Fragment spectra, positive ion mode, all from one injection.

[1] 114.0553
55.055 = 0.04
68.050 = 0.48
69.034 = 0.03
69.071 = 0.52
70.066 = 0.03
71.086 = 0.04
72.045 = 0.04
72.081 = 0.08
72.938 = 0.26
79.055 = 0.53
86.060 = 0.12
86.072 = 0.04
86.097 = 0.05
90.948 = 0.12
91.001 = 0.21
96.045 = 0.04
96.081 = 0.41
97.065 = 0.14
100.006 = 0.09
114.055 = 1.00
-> Ion C5H8NO2+, likely [M+H]+ of C5H7NO2; structure open. Retention time: 4.7 min.

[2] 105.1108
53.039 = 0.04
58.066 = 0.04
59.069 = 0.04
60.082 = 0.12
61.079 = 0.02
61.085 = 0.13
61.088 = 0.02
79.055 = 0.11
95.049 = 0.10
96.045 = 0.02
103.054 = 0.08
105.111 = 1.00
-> Neutral losses: C2H6O to 59.069. Retention time: 0.6 min.

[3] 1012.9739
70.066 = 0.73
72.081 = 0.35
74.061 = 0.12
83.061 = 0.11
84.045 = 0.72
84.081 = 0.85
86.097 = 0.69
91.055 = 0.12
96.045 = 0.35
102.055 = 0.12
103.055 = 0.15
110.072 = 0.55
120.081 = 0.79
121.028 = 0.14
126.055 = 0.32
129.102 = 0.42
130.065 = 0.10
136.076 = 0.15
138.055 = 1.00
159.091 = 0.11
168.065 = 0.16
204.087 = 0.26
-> Small ions: 130.065 C9H8N+, 120.081 C8H10N+, 110.072 C5H8N3+, 103.055 C8H7+, 102.055 C4H8NO2+, 96.045 C5H6NO+, 91.055 C7H7+, 86.097 C5H12N+, 84.081 C5H10N+, 84.045 C4H6NO+, 83.061 C4H7N2+, 74.061 C3H8NO+, 72.081 C4H10N+, 70.066 C4H8N+. Retention time: 5.2 min.

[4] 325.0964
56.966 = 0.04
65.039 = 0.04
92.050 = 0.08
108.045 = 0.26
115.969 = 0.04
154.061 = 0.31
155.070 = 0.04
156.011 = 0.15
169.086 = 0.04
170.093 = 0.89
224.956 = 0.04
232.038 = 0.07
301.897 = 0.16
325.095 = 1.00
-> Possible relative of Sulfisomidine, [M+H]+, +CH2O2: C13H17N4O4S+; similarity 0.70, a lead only. Tentative formulas, best first: C13H17N4O4S+ (score 0.39, explains 70%). Small ions: 170.093 C7H12N3O2+, 154.061 C6H8N3O2+, 108.045 C6H6NO+, 92.050 C6H6N+. Retention time: 3.8 min.

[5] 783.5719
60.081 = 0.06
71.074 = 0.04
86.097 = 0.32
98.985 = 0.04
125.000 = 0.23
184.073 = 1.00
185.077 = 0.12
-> Tentative composition C42H82NNaO8P+. Class: Glycerophospholipids. The selected precursor is its M+1 isotope peak. Retention time: 8.2 min.

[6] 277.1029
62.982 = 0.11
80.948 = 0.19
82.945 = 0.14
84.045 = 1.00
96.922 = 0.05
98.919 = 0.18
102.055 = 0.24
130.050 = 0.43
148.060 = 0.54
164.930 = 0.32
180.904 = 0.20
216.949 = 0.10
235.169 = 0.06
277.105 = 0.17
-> Neutral losses: C5H7NO3 to 148.060. Small ions: 130.050 C5H8NO3+, 102.055 C4H8NO2+, 84.045 C4H6NO+. Retention time: 0.4 min.

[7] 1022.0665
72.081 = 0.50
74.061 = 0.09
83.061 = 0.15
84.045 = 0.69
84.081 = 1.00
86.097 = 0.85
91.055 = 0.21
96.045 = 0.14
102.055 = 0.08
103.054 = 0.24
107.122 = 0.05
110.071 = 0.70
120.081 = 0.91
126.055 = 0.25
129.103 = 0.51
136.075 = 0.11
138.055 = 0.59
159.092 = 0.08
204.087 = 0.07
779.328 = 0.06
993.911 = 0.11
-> Small ions: 159.092 C10H11N2+, 129.103 C6H13N2O+, 120.081 C8H10N+, 110.071 C5H8N3+, 103.054 C8H7+, 102.055 C4H8NO2+, 96.045 C5H6NO+, 91.055 C7H7+, 86.097 C5H12N+, 84.081 C5H10N+, 84.045 C4H6NO+, 83.061 C4H7N2+, 74.061 C3H8NO+, 72.081 C4H10N+. Retention time: 5.8 min.

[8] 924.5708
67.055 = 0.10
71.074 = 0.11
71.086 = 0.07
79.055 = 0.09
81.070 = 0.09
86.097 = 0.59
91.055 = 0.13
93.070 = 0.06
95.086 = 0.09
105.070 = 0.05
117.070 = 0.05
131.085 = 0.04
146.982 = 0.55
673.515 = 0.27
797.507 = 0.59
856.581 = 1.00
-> Small ions: 95.086 C7H11+, 93.070 C7H9+, 91.055 C7H7+, 86.097 C5H12N+, 81.070 C6H9+, 79.055 C6H7+, 71.086 C5H11+, 67.055 C5H7+. Retention time: 12.1 min.

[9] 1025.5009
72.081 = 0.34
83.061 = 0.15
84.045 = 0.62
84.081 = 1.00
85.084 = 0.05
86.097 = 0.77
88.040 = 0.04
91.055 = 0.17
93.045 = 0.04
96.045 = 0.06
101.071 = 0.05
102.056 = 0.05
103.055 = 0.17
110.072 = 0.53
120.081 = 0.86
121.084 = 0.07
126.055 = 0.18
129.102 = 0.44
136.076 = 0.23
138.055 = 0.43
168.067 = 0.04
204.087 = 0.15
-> Small ions: 120.081 C8H10N+, 110.072 C5H8N3+, 103.055 C8H7+, 102.056 C4H8NO2+, 101.071 C4H9N2O+, 96.045 C5H6NO+, 91.055 C7H7+, 86.097 C5H12N+, 84.081 C5H10N+, 84.045 C4H6NO+, 83.061 C4H7N2+, 72.081 C4H10N+. Retention time: 5.5 min.

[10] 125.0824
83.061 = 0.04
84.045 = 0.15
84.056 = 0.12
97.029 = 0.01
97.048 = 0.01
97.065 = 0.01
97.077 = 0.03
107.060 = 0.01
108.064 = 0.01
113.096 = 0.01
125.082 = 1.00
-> Small ions: 97.077 C5H9N2+, 97.065 C6H9O+, 84.045 C4H6NO+, 83.061 C4H7N2+. Retention time: 7.4 min.

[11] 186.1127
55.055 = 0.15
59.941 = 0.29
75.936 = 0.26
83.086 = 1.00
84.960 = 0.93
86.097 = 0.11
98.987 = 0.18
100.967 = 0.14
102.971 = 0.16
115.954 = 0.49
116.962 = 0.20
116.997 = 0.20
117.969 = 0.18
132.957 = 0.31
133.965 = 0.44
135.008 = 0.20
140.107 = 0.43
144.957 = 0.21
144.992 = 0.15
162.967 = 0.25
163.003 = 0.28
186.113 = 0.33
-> Composition C9H16NO3+; not identified further. Much of the strong signal is not assigned to this ion. Retention time: 3.1 min.

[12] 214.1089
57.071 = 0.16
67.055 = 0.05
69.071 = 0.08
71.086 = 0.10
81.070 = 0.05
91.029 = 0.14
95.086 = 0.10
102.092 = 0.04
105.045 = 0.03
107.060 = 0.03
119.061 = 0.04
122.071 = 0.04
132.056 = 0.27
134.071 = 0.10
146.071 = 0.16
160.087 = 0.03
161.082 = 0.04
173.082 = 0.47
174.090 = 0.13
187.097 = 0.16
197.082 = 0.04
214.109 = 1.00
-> Tentative composition C11H12N5+. Retention time: 11.6 min.
Peak formulas, by exact mass: 67.055 = C5H7+; 69.071 = C5H9+; 81.070 = C6H9+; 91.029 = C5H3N2+; 105.045 = C6H5N2+; 107.060 = C6H7N2+; 119.061 = C7H7N2+ (loss of C4H5N3); 122.071 = C6H8N3+ (loss of C5H4N2); 132.056 = C7H6N3+ (loss of C4H6N2); 134.071 = C7H8N3+ (loss of C4H4N2); 146.071 = C8H8N3+ (loss of C3H4N2); 160.087 = C9H10N3+ (loss of C2H2N2); 161.082 = C8H9N4+ (loss of C3H3N); 173.082 = C9H9N4+ (loss of C2H3N); 174.090 = C9H10N4+•; 214.109 = C11H12N5+ (precursor)

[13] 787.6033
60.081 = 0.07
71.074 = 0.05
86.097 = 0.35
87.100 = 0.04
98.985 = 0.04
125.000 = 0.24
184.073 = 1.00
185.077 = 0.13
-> Composition C44H85NO8P+; not identified further. Class: Glycerophospholipids. The selected precursor is its M+1 isotope peak. Retention time: 7.9 min.

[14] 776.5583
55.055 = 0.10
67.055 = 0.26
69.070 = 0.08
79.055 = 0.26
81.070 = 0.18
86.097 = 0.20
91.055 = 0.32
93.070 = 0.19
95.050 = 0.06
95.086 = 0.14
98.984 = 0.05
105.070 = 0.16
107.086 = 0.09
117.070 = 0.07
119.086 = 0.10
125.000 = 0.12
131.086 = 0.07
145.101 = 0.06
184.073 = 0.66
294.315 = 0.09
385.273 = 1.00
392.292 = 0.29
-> Tentative composition C45H79NO7P+. Class: Glycerophospholipids. Retention time: 8.7 min.
Peak formulas, by exact mass: 55.055 = C4H7+; 67.055 = C5H7+; 69.070 = C5H9+; 79.055 = C6H7+; 81.070 = C6H9+; 86.097 = C5H12N+; 91.055 = C7H7+; 93.070 = C7H9+; 95.050 = C6H7O+; 95.086 = C7H11+; 98.984 = H4O4P+; 105.070 = C8H9+; 107.086 = C8H11+; 117.070 = C9H9+; 119.086 = C9H11+; 125.000 = C2H6O4P+; 131.086 = C10H11+; 145.101 = C11H13+; 184.073 = C5H15NO4P+; 294.315 = C20H40N+; 392.292 = C20H43NO4P+

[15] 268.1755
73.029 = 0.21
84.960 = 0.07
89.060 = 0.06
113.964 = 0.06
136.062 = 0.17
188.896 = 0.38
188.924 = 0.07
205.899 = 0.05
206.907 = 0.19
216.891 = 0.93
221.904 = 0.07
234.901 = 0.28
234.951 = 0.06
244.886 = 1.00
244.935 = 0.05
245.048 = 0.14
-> Tentative composition C11H26NO6+. The call may need more than this one scan. Much of the strong signal is not assigned to this ion. Retention time: 0.8 min.

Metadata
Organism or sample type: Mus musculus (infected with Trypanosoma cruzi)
Acquired on: Q Exactive
Latitude and longitude as deposited: 35.19 N, 97.44 W
Health: acute Chagas disease
Treatment: vehicle
Extract: methanol (100%)
Method: polar C18, positive mode, Q Exactive
Material: blood plasma
Study: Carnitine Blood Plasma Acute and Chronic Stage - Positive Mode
